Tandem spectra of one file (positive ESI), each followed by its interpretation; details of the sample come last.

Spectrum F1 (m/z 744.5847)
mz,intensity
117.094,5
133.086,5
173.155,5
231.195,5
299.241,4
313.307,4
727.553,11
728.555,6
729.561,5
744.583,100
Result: The ion is C38H82NO12+. Likely class: Organooxygen compounds. This scan alone may not settle the call. RT 472 s.
Fragment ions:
- 133.086 = C6H13O3+
- 231.195 = C13H27O3+
- 313.307 = C20H41O2+
- 727.553 = C38H79O12+ (loss of NH3)
- 728.555 = C37H78NO12+ (loss of CH4)
- 744.583 = C38H82NO12+ (precursor)

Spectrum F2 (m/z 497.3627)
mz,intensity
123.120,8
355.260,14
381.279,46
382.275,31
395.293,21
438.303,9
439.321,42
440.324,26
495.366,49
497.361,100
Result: Best ion formula, uncertain: C30H50NaO4+. Another ion of the same compound would help confirm this. RT 473 s.

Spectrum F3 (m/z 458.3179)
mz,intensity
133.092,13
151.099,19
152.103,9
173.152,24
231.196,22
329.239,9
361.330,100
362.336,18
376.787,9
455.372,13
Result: Best ion formula, uncertain: C21H48NO7S+. This scan alone may not settle the call. RT 473 s.
Fragment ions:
- 173.152 = C10H21O2+
- 361.330 = C21H45O4+ (loss of H3NO3S)

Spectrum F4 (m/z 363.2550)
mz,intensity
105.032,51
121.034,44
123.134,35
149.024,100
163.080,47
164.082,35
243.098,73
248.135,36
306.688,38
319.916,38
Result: Tentatively Diheptyl phthalate, CCCCCCCOC(=O)c1ccccc1C(=O)OCCCCCCC or a related isomer (C22H34O4, [M+H]+). Some main peaks are unassigned, so the spectrum may be mixed. RT 475 s.

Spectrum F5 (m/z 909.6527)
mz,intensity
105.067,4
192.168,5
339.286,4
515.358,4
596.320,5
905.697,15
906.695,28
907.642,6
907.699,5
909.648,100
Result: Best ion formula, uncertain: C46H94NaO15+. Another ion of the same compound would help confirm this. RT 475 s.

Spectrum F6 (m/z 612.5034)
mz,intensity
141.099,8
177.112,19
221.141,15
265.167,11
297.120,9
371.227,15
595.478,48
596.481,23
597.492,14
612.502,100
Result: Best ion formula, uncertain: C32H70NO9+. This scan alone may not settle the call. RT 478 s.
Fragment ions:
- 371.227 = C16H35O9+
- 595.478 = C32H67O9+ (loss of NH3)
- 612.502 = C32H70NO9+ (precursor)

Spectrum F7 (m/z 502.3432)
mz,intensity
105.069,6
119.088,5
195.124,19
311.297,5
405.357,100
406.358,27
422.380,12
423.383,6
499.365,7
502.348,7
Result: Best ion formula, uncertain: C23H52NO8S+. RT 480 s.
Fragment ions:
- 105.069 = C8H9+
- 119.088 = C6H15S+
- 405.357 = C23H49O5+ (loss of H3NO3S)
Ranked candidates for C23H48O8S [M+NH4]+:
- CCCCCCCCCCCCCCCOCCOCCOCCOCCOS(=O)(=O)O (53%)
- none of these (47%)

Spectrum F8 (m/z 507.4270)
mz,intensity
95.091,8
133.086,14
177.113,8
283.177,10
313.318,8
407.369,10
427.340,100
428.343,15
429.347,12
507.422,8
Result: Best ion formula, uncertain: C28H59O7+. Another ion of the same compound would help confirm this. RT 480 s.
Fragment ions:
- 283.177 = C12H27O7+
- 427.340 = C25H47O5+ (loss of C3H12O2)
- 507.422 = C28H59O7+ (precursor)

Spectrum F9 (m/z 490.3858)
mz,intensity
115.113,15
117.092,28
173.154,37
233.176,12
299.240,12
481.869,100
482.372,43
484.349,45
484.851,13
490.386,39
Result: Best ion formula, uncertain: C30H52NO4+. This scan alone may not settle the call. Some main peaks are unassigned, so the spectrum may be mixed. RT 484 s.

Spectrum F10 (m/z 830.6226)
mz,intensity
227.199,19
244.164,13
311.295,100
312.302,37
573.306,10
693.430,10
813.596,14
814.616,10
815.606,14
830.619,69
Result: Tentatively CCCCCCCCCCCCCCCCCC(=O)OCCOCCOCCOCCOCCOCCOCCOCCOCCOCCOCCOCCO or a related isomer (C42H84O14, [M+NH4]+). Likely class: Fatty Acyls. This scan alone may not settle the call. RT 485 s.
Fragment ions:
- 227.199 = C14H27O2+
- 311.295 = C20H39O2+
- 813.596 = C42H85O14+ (loss of NH3)
- 830.619 = C42H88NO14+ (precursor)
Ranked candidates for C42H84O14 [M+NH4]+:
- CCCCCCCCCCCCCCCCCC(=O)OCCOCCOCCOCCOCCOCCOCCOCCOCCOCCOCCOCCO (61%)
- none of these (39%)

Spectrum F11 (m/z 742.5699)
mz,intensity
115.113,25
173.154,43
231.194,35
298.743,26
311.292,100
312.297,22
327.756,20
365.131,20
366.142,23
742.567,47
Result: Best ion formula, uncertain: C38H80NO12+. This scan alone may not settle the call. RT 489 s.

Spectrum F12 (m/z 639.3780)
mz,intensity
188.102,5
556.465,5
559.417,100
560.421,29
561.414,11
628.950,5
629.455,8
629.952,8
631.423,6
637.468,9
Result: Best ion formula, uncertain: C29H60NaO11S+. This scan alone may not settle the call. RT 493 s.
Fragment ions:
- 559.417 = C29H60NaO8+ (loss of SO3)
Ranked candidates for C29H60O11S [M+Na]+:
- CCCCCCCCCCCCCCCOCCOCCOCCOCCOCCOCCOCCOS(=O)(=O)O (in silico) (13%)
- none of these (87%)

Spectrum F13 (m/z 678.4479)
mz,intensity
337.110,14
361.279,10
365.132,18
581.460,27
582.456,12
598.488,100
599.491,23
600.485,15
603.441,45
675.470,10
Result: Best ion formula, uncertain: C31H68NO12S+. Another ion of the same compound would help confirm this. RT 493 s.

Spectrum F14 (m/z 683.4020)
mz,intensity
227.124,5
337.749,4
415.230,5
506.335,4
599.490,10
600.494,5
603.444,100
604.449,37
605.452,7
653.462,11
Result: Likely formula C31H64O12S ([M+Na]+, ion C31H64NaO12S+). This scan alone may not settle the call. RT 494 s.
Fragment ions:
- 227.124 = C10H20NaO4+
- 603.444 = C31H64NaO9+ (loss of SO3)
Ranked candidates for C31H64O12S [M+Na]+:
- CCCCCCCCCCCCCCCOCCOCCOCCOCCOCCOCCOCCOCCOS(=O)(=O)O (in silico) (15%)
- none of these (85%)

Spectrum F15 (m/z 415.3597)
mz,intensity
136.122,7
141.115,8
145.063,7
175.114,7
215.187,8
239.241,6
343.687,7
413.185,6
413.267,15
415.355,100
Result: Best ion formula, uncertain: C28H47O2+. This scan alone may not settle the call. RT 502 s.

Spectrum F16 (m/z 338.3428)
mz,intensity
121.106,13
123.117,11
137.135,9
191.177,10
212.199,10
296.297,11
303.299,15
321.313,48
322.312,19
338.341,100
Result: Tentatively the lipid FA 22:1 amide (C22H43NO, [M+H]+). RT 504 s.
Fragment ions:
- 123.117 = C9H15+
- 212.199 = C13H26NO+
- 321.313 = C22H41O+ (loss of NH3)
- 322.312 = C21H40NO+ (loss of CH4)
- 338.341 = C22H44NO+ (precursor)

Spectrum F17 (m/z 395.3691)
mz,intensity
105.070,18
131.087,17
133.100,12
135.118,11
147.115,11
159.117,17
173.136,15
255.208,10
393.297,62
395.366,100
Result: Best ion formula, uncertain: C29H47+. This scan alone may not settle the call. RT 506 s.

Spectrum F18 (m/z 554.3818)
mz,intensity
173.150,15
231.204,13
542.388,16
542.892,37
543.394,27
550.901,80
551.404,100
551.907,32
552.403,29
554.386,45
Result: Best ion formula, uncertain: C29H57KNO6+. Another ion of the same compound would help confirm this. RT 512 s.

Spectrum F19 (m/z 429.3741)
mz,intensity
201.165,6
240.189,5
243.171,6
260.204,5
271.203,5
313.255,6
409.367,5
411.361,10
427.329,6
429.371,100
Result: Best ion formula, uncertain: C29H49O2+. RT 516 s.

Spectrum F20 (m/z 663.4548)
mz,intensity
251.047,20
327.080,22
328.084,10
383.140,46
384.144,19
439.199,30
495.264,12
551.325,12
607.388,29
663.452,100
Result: Likely Tris(2,4-di-tert-butylphenyl)phosphate, CC(C)(C)c1ccc(OP(=O)(Oc2ccc(C(C)(C)C)cc2C(C)(C)C)Oc2ccc(C(C)(C)C)cc2C(C)(C)C)c(C(C)(C)C)c1 (C42H63O4P, [M+H]+). Likely class: Organic phosphoric acids and derivatives. RT 529 s.
Fragment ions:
- 383.140 = C22H24O4P+
- 439.199 = C26H32O4P+
- 495.264 = C30H40O4P+
- 551.325 = C34H48O4P+
- 607.388 = C38H56O4P+ (loss of C4H8)
- 663.452 = C42H64O4P+ (precursor)
Ranked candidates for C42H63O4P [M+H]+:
- Tris(2,4-di-tert-butylphenyl)phosphate, CC(C)(C)c1ccc(OP(=O)(Oc2ccc(C(C)(C)C)cc2C(C)(C)C)Oc2ccc(C(C)(C)C)cc2C(C)(C)C)c(C(C)(C)C)c1 (72%)
- none of these (28%)

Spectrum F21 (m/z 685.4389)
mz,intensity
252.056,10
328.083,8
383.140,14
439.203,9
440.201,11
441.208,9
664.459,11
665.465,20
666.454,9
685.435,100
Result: Best ion formula, uncertain: C42H63NaO4P+. Another ion of the same compound would help confirm this. RT 530 s.

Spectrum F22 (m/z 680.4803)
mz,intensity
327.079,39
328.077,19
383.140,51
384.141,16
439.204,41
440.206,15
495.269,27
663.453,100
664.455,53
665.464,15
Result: Likely Tris(2,4-di-tert-butylphenyl)phosphate, CC(C)(C)c1ccc(OP(=O)(Oc2ccc(C(C)(C)C)cc2C(C)(C)C)Oc2ccc(C(C)(C)C)cc2C(C)(C)C)c(C(C)(C)C)c1 (C42H63O4P, [M+NH4]+). RT 531 s.
Fragment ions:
- 383.140 = C22H24O4P+
- 439.204 = C26H32O4P+
- 495.269 = C30H40O4P+
- 663.453 = C42H64O4P+ (loss of NH3)
Ranked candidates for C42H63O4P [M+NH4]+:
- Tris(2,4-di-tert-butylphenyl)phosphate, CC(C)(C)c1ccc(OP(=O)(Oc2ccc(C(C)(C)C)cc2C(C)(C)C)Oc2ccc(C(C)(C)C)cc2C(C)(C)C)c(C(C)(C)C)c1 (82%)
- none of these (18%)

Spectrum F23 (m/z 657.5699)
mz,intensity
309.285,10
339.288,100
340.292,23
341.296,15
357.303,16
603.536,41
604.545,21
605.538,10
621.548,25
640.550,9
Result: Best ion formula, uncertain: C39H77O7+. RT 534 s.
Fragment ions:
- 339.288 = C21H39O3+
- 603.536 = C39H71O4+ (loss of 3 H2O)
- 621.548 = C39H73O5+ (loss of 2 H2O)

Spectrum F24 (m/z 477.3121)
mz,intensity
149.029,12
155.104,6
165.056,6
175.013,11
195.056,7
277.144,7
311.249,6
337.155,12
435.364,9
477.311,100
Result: Best ion formula, uncertain: C26H47NaO4P+. This scan alone may not settle the call. RT 535 s.

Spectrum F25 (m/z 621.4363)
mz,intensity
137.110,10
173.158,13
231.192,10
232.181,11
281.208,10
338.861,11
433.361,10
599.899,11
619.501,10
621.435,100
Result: The ion is C34H62NaO8+. Another ion of the same compound would help confirm this. RT 539 s.

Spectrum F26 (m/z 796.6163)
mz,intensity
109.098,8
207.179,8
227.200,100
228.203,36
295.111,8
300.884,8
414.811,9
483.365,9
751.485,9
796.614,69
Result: Tentatively CCCCCCCCCCCC(=O)OCCOCCOCCOCCOCCOCCOCCOCCOCCOC(=O)CCCCCCCCCCC or a related isomer (C42H82O12, [M+NH4]+). This scan alone may not settle the call. RT 549 s.
Fragment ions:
- 227.200 = C14H27O2+
- 796.614 = C42H86NO12+ (precursor)
Ranked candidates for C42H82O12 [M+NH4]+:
- CCCCCCCCCCCC(=O)OCCOCCOCCOCCOCCOCCOCCOCCOCCOC(=O)CCCCCCCCCCC (53%)
- CCCCCCCCCCCCCC(=O)OCCOCCOCCOCCOCCOCCOCCOCCOCCOC(=O)CCCCCCCCC (in silico) (3%)
- none of these (44%)

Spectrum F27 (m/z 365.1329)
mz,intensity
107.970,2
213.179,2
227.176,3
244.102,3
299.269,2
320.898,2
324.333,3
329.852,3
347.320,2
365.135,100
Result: Best ion formula, uncertain: C20H22NaO5+. This scan alone may not settle the call. RT 550 s.

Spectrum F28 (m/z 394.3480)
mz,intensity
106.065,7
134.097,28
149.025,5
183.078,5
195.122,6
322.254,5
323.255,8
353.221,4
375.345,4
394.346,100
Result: Likely DODPA, CC(C)(C)CC(C)(C)c1ccc(Nc2ccc(C(C)(C)CC(C)(C)C)cc2)cc1 (C28H43N, [M+H]+). RT 551 s.

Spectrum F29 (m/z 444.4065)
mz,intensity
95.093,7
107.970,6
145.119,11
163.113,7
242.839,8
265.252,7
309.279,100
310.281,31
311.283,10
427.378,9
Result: The ion is C26H54NO4+. Some main peaks are unassigned, so the spectrum may be mixed. RT 551 s.

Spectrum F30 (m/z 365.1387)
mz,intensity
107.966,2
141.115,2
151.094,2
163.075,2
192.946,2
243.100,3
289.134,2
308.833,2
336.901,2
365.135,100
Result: Best ion formula, uncertain: C20H22NaO5+. This scan alone may not settle the call. RT 558 s.

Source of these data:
Species: Homo sapiens
Acquired on: maXis
Material: skin swab
Title: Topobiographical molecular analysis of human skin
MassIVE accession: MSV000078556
